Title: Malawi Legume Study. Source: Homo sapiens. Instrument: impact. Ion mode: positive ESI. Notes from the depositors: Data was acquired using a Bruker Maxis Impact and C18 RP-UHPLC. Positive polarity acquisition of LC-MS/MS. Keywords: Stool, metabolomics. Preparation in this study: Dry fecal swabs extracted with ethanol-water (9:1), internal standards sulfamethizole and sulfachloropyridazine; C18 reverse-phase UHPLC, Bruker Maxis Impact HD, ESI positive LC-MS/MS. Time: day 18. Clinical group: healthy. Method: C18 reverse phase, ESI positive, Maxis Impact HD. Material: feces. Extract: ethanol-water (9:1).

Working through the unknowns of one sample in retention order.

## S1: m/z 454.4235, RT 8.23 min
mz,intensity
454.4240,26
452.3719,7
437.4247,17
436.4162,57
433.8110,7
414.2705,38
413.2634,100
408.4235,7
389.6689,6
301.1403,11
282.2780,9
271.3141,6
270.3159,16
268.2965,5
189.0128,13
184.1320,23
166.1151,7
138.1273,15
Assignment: Best ion formula, uncertain: C28H56NO3+. A better scan would help confirm this. Much of the strong signal is not assigned to this ion.

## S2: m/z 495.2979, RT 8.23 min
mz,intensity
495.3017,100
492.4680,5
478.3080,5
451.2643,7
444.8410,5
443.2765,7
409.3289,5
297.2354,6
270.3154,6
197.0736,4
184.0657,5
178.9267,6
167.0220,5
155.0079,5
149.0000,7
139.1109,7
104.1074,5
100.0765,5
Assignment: Best ion formula, uncertain: C29H45NaO3P+. Another ion of the same compound would help confirm this.

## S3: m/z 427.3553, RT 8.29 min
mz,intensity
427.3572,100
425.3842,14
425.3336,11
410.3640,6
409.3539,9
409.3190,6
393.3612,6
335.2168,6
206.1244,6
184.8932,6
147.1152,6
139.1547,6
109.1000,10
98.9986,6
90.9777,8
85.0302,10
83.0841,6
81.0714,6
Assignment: Best ion formula, uncertain: C29H47O2+. A better scan would help confirm this.

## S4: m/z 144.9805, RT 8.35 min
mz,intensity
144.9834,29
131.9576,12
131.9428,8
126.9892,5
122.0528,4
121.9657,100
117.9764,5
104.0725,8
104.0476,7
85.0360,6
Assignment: Best ion formula, uncertain: C2H7ClO3P+. A better scan would help confirm this. Much of the strong signal is not assigned to this ion.

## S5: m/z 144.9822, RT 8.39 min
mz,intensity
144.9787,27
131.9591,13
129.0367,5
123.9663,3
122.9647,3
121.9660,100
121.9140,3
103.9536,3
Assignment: Likely inorganic or metal-containing ion.

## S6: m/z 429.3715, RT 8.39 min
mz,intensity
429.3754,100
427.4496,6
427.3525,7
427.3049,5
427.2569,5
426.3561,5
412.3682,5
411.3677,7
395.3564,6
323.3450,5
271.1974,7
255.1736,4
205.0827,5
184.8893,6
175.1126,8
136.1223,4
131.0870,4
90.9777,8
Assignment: Best ion formula, uncertain: C29H49O2+. A better scan would help confirm this.

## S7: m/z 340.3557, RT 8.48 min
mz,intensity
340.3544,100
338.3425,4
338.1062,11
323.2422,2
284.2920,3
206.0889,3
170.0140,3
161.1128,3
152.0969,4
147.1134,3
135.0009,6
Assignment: Best ion formula, uncertain: C22H46NO+. A better scan would help confirm this.

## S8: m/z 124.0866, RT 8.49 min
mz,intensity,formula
124.0858,100,precursor
122.0830,1,
83.0612,3,C4H7N2+
Assignment: Composition C6H10N3+; not identified further. A better scan would help confirm this.

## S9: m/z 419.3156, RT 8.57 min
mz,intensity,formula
417.3828,7,
417.2574,7,
379.1376,8,
362.1713,6,
321.1363,15,
293.1661,11,
256.9570,5,
221.0473,14,
216.9030,6,
199.0393,6,
189.0970,8,
167.0386,7,
155.0101,8,
149.0227,100,C8H5O3+
148.9699,6,
128.1512,14,
127.1474,20,C9H19+
85.1032,24,
Assignment: C26H43O4+; most likely C26H42O4 as [M+H]+. No structure assigned. Likely class: Benzene and substituted derivatives.
Chance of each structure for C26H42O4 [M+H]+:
  Diisononyl phthalate, CC(C)CCCCCCOC(=O)c1ccccc1C(=O)OCCCCCCC(C)C, p=0.15
  Octyl decyl phthalate, CCCCCCCCCCOC(=O)c1ccccc1C(=O)OCCCCCCCC, p=0.05
  bis(3,4,4-trimethylhexyl) benzene-1,2-dicarboxylate, CCC(C)(C)C(C)CCOC(=O)c1ccccc1C(=O)OCCC(C)C(C)(C)CC, p=0.03
  Dinonyl phthalate, CCCCCCCCCOC(=O)c1ccccc1C(=O)OCCCCCCCCC, p=0.03
  not listed, p=0.74

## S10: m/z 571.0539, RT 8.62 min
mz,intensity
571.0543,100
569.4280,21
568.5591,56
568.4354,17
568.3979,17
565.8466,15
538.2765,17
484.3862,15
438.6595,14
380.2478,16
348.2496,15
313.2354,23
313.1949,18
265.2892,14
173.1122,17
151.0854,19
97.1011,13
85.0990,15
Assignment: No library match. Formula: undetermined. Low-mass fragments fit 97.1011 C7H13+.

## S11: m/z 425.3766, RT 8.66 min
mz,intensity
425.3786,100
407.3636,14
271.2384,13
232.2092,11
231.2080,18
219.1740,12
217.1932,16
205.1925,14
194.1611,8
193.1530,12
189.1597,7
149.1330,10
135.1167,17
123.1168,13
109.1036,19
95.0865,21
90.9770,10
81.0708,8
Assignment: Composition C30H49O+; not identified further.

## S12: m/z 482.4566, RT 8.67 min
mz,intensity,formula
480.5141,13,
480.3933,9,
465.4388,9,
464.4421,31,C30H58NO2+
446.4278,9,
442.2988,18,
441.2930,50,
435.4402,9,
419.2419,10,
282.2724,13,
265.2694,18,
264.2661,100,C18H34N+
239.0004,8,
237.2450,12,
236.2374,35,C16H30N+
211.0388,8,
195.1209,8,
137.1346,13,
Assignment: Best ion formula, uncertain: C30H60NO3+. Another ion of the same compound would help confirm this.

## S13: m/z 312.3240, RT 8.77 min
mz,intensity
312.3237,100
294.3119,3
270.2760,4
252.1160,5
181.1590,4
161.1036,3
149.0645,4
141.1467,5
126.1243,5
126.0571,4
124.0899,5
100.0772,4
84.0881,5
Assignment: Best ion formula, uncertain: C20H42NO+. A better scan would help confirm this.

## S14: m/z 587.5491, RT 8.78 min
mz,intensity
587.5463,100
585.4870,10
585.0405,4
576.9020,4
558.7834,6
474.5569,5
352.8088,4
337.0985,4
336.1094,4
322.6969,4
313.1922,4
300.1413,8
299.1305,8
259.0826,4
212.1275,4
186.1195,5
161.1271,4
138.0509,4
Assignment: Best ion formula, uncertain: C36H72N2NaO2+. Another ion of the same compound would help confirm this.

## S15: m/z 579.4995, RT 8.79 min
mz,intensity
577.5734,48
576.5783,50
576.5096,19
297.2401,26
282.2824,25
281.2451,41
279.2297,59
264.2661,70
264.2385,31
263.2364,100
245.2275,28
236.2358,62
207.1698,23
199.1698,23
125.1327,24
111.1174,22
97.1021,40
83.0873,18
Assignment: Best ion formula, uncertain: C36H67O5+. Much of the strong signal is not assigned to this ion.
